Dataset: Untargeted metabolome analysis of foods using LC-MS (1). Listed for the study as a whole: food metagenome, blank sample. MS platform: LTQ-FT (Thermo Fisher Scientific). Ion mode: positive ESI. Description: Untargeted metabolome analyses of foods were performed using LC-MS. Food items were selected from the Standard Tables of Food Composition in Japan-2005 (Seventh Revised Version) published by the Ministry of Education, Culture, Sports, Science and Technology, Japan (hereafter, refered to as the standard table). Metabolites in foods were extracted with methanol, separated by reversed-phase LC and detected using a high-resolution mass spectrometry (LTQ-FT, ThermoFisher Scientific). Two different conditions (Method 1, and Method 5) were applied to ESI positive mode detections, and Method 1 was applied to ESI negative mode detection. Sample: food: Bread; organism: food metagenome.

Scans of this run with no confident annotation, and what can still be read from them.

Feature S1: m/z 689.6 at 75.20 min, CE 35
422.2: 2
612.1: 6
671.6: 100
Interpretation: Likely inorganic or metal-containing ion.

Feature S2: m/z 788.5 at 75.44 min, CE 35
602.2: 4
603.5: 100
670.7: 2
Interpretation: Best ion formula, uncertain: C42H79NO10P+. The spectrum may be mixed.

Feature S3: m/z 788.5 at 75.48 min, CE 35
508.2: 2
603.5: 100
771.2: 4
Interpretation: Best ion formula, uncertain: C42H79NO10P+. The spectrum may be mixed.

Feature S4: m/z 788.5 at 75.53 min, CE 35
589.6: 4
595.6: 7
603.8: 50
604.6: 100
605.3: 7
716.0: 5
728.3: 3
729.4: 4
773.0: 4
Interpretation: Best ion formula, uncertain: C42H79NO10P+. The spectrum may be mixed.

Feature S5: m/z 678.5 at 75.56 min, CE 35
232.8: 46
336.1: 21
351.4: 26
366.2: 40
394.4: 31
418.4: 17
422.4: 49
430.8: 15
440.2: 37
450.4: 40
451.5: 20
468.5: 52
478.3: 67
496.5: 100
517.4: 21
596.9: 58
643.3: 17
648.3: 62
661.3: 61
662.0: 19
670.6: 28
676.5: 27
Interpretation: Best ion formula, uncertain: C36H73NO8P+.

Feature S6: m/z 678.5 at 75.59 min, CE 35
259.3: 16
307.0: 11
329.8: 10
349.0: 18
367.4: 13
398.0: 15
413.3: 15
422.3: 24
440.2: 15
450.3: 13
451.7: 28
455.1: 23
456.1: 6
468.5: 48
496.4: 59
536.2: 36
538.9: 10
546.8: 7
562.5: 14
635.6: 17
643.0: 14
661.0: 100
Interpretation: Best ion formula, uncertain: C36H73NO8P+.

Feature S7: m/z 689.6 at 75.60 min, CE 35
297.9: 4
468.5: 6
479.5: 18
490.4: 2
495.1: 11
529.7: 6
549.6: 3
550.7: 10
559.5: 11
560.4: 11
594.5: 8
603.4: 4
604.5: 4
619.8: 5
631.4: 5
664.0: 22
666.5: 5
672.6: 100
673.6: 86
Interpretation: Likely inorganic or metal-containing ion.

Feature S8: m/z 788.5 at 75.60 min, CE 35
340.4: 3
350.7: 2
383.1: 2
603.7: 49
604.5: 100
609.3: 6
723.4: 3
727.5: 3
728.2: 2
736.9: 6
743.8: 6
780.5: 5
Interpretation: Best ion formula, uncertain: C42H79NO10P+.

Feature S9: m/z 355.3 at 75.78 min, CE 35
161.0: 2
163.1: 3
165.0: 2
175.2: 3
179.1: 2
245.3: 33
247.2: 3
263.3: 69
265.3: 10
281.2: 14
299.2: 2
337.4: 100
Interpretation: Best ion formula, uncertain: C21H39O4+. A better scan would help confirm this.

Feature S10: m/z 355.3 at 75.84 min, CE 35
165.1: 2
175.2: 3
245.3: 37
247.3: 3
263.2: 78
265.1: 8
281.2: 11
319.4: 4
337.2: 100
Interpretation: Best ion formula, uncertain: C21H39O4+. A better scan would help confirm this.

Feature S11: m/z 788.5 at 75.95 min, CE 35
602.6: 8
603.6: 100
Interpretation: Best ion formula, uncertain: C42H79NO10P+. A better scan would help confirm this.

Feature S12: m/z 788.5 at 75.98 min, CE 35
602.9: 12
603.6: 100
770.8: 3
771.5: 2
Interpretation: Best ion formula, uncertain: C42H79NO10P+. A better scan would help confirm this.

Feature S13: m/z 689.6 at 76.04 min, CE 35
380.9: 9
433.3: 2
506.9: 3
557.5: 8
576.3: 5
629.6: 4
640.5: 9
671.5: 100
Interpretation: Likely inorganic or metal-containing ion.

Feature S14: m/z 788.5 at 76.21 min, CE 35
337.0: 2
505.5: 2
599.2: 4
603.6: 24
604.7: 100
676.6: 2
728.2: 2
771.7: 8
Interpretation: Best ion formula, uncertain: C42H79NO10P+. A better scan would help confirm this.

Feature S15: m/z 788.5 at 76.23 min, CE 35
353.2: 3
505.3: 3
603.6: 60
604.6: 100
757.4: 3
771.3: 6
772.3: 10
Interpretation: Best ion formula, uncertain: C42H79NO10P+. A better scan would help confirm this.

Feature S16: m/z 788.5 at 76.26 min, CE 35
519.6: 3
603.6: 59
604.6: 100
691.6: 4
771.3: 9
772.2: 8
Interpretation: Best ion formula, uncertain: C42H79NO10P+. A better scan would help confirm this.

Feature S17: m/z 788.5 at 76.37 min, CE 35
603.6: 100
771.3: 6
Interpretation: Best ion formula, uncertain: C42H79NO10P+. A better scan would help confirm this.

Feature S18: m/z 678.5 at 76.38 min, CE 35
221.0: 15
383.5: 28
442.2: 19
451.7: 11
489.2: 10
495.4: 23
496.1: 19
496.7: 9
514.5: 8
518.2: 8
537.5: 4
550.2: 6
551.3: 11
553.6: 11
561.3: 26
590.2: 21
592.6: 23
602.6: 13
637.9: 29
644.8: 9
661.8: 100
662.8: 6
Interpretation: Best ion formula, uncertain: C36H73NO8P+.

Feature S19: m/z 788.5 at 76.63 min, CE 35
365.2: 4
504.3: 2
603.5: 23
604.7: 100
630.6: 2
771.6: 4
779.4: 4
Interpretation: Best ion formula, uncertain: C42H79NO10P+. A better scan would help confirm this.

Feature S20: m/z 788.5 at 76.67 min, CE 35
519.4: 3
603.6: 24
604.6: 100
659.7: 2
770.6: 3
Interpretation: Best ion formula, uncertain: C42H79NO10P+. A better scan would help confirm this.

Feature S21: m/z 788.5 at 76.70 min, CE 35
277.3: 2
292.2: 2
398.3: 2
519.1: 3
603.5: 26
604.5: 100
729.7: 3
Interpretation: Best ion formula, uncertain: C42H79NO10P+. Likely class: Glycerophospholipids. A better scan would help confirm this.

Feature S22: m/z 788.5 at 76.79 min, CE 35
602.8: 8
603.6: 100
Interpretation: Best ion formula, uncertain: C42H79NO10P+. A better scan would help confirm this.
